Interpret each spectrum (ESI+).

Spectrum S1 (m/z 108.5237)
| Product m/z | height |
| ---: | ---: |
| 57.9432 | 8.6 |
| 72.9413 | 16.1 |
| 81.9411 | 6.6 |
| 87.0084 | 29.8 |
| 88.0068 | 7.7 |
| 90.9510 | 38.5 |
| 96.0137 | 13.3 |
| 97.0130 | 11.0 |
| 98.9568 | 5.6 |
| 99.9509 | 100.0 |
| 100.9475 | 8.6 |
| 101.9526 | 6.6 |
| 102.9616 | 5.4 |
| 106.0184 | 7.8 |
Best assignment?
Likely inorganic or metal-containing ion. RT 744 s.

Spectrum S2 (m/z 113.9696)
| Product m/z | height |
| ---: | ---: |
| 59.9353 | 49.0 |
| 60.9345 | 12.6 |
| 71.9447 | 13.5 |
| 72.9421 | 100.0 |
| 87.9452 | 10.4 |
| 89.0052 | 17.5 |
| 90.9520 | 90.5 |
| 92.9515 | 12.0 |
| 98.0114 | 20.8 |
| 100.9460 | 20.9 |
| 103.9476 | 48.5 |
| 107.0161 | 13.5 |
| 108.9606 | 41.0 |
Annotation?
Likely inorganic or metal-containing ion. RT 744 s.

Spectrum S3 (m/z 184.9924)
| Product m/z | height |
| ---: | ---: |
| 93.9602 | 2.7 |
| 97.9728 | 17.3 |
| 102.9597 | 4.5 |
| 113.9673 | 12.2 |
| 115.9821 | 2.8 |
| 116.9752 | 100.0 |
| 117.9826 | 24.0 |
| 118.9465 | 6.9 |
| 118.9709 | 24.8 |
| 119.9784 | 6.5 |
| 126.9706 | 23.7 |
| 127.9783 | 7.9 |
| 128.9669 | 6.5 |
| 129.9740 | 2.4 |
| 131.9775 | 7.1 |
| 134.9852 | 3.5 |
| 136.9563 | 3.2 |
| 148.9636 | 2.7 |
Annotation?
Likely inorganic or metal-containing ion. RT 741 s.

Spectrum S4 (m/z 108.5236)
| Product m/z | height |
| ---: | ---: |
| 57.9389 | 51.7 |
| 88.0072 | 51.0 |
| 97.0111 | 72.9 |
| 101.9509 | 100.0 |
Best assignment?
Likely inorganic or metal-containing ion. This scan alone may not settle the call. RT 737 s.

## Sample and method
Instrument: impact
Preparation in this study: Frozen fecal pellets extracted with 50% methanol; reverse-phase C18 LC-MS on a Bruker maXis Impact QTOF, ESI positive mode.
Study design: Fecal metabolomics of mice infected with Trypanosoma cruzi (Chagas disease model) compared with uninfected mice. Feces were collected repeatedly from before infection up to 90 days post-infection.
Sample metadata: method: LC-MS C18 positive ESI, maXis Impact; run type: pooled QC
